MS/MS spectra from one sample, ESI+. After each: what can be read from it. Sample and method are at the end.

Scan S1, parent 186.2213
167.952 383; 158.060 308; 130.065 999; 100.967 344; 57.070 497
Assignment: Best ion formula, uncertain: C12H28N+. Much of the strong signal is not assigned to this ion. The spectrum may be mixed. RT = 3.2 min Energy setting: 50.

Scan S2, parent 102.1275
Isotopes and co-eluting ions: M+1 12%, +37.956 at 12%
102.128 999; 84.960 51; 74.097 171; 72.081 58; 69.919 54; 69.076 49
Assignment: Ion C6H16N+, likely [M+H]+ of C6H15N; structure open. Class: Organonitrogen compounds. RT = 3.2 min Energy setting: 50.
Annotated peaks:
- 72.081 C4H10N+ (loss of C2H6)
- 74.097 C4H12N+ (loss of C2H4)
- 102.128 C6H16N+ precursor
Possible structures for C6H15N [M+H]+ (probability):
- Triethylamine, CCN(CC)CC (48%)
- hexylamine, CCCCCCN (13%)
- none of these (39%)

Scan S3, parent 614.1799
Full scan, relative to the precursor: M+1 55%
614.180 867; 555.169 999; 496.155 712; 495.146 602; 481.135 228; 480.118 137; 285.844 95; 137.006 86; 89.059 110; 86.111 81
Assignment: By mass alone: 89.059 C4H9O2+. RT = 3.2 min Energy setting: 50.

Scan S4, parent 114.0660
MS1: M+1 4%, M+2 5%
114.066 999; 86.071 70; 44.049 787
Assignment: [M+H]+ of C4H7N3O; probably Creatinine, CN1CC(=O)NC1=N or a near isomer. RT = 3.2 min Energy setting: 50.
Annotated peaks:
- 44.049 C2H6N+ (loss of C2H2N2O)
- 86.071 C3H8N3+ (loss of CO)
- 114.066 C4H8N3O+ precursor
Possible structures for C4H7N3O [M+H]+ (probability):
- Creatinine, CN1CC(=O)NC1=N (49%)
- none of these (51%)

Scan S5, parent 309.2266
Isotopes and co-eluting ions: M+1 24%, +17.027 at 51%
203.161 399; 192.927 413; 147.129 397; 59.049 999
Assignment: Best ion formula, uncertain: C15H33O6+. Much of the strong signal is not assigned to this ion. RT = 3.2 min Energy setting: 50.

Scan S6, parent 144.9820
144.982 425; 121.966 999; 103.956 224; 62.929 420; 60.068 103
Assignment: Likely inorganic or metal-containing ion. RT = 3.1 min Energy setting: 50.

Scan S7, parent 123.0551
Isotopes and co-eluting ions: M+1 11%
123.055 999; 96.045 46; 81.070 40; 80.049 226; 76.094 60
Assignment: [M+H]+ of C6H6N2O; a weak lead is Isonicotinamide, NC(=O)c1ccncc1 or something close to it. RT = 3.1 min Energy setting: 50.
Annotated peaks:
- 80.049 C5H6N+ (loss of HNCO)
- 96.045 C5H6NO+ (loss of HCN)
- 123.055 C6H7N2O+ precursor
Possible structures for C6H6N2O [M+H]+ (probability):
- Nicotinamide, NC(=O)c1cccnc1 (30%)
- Isonicotinamide, NC(=O)c1ccncc1 (30%)
- none of these (40%)

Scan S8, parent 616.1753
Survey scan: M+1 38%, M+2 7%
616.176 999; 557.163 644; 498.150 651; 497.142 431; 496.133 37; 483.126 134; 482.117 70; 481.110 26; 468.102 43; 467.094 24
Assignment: Ranked ion formulas (unconfirmed): C24H36NNaO14P+ (score 0.37, explains 96%). RT = 3.1 min Energy setting: 50.

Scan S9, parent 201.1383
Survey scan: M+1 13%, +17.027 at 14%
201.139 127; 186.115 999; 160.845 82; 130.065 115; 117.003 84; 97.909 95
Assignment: Ion C13H17N2+, likely [M+H]+ of C13H16N2; structure open. RT = 3.2 min Energy setting: 50.
Annotated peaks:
- 130.065 C9H8N+ (loss of C4H9N)
- 186.115 C12H14N2+•
- 201.139 C13H17N2+ precursor
Possible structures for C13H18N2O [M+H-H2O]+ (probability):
- 5-MeO-DMT, COc1ccc2[nH]cc(CCN(C)C)c2c1 (14%)
- none of these (86%)

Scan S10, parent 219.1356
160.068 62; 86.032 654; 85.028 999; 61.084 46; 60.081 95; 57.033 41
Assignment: By mass alone: 85.028 C4H5O2+, 60.081 C3H10N+. Often a marker: 85.028 (the acylcarnitine marker); isomers are possible. The spectrum may be mixed. RT = 3.1 min Energy setting: 50.

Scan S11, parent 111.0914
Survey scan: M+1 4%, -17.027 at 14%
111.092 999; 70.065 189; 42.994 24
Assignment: The ion is C6H11N2+. This scan alone may not settle the call. RT = 3.2 min Energy setting: 50.
Annotated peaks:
- 70.065 C4H8N+ (loss of C2H3N)
- 111.092 C6H11N2+ precursor

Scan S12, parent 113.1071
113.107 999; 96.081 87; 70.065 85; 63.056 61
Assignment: Ion C6H13N2+, likely [M+H]+ of C6H12N2; structure open. RT = 3.1 min Energy setting: 50.
Annotated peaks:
- 70.065 C4H8N+ (loss of C2H5N)
- 96.081 C6H10N+ (loss of NH3)
- 113.107 C6H13N2+ precursor

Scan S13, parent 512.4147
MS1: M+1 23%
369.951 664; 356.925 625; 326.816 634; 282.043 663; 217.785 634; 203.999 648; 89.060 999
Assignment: Best ion formula, uncertain: C26H58NO8+. This scan alone may not settle the call. Much of the strong signal is not assigned to this ion. RT = 3.2 min Energy setting: 50.

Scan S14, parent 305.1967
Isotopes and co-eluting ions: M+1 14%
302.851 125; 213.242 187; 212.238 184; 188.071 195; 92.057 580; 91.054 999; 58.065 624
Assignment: Best ion formula, uncertain: C16H25N4O2+. RT = 3.1 min Energy setting: 50.
Annotated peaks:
- 58.065 C3H8N+
- 91.054 C7H7+

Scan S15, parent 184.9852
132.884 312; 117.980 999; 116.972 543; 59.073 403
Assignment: Likely inorganic or metal-containing ion. RT = 3.2 min Energy setting: 50.

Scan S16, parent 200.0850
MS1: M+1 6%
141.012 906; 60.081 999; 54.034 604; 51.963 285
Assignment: Best ion formula, uncertain: C8H14N3OS+. RT = 3.1 min Energy setting: 50.
Annotated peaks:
- 54.034 C3H4N+ (loss of C5H10N2OS)
- 60.081 C3H10N+ (loss of C5H4N2OS)
- 141.012 C5H5N2OS+ (loss of C3H9N)

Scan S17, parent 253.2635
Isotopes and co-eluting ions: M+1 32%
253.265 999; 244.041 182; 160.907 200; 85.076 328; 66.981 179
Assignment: Best ion formula, uncertain: C16H33N2+. This scan alone may not settle the call. RT = 3.2 min Energy setting: 50.

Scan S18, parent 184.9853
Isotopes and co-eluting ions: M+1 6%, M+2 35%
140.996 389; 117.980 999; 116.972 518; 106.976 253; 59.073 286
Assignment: Likely inorganic or metal-containing ion. RT = 3.1 min Energy setting: 50.

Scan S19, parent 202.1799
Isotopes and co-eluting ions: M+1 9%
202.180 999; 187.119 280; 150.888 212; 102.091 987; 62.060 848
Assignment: Likely 4-Hydroxy-1-(2-hydroxyethyl)-2,2,6,6-tetramethylpiperidine, CC1(C)CC(O)CC(C)(C)N1CCO (C11H23NO2, [M+H]+). RT = 3.2 min Energy setting: 50.
Annotated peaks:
- 62.060 C2H8NO+ (loss of C9H16O)
- 102.091 C5H12NO+ (loss of C6H12O)
- 202.180 C11H24NO2+ precursor
Possible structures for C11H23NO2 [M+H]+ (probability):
- 4-Hydroxy-1-(2-hydroxyethyl)-2,2,6,6-tetramethylpiperidine, CC1(C)CC(O)CC(C)(C)N1CCO (83%)
- none of these (17%)

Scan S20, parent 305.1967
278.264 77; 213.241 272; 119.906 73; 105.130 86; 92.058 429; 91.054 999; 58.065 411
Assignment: Best ion formula, uncertain: C16H25N4O2+. The spectrum may be mixed. RT = 3.2 min Energy setting: 50.
Annotated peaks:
- 58.065 C3H8N+
- 91.054 C7H7+

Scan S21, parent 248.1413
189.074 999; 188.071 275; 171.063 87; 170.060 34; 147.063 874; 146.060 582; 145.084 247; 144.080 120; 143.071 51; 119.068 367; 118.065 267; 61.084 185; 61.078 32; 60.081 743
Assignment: By mass alone: 144.080 C10H10N+, 118.065 C8H8N+, 60.081 C3H10N+. The spectrum may be mixed. RT = 3.2 min Energy setting: 50.

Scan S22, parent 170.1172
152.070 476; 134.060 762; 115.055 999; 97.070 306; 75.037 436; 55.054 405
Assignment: Best ion formula, uncertain: C9H16NO2+. This scan alone may not settle the call. Much of the strong signal is not assigned to this ion. The spectrum may be mixed. RT = 3.2 min Energy setting: 50.

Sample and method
Species: Homo sapiens (uninfected)
Acquired on: Thermo Orbitrap Exploris 240
Run details: health: uninfected; material: red blood cells; dose: 41 µM; time: 8 h; chromatography: HILIC; Atlantis Premier BEH Z-HILIC (100 x 2.1mm, 1.7um)
Title: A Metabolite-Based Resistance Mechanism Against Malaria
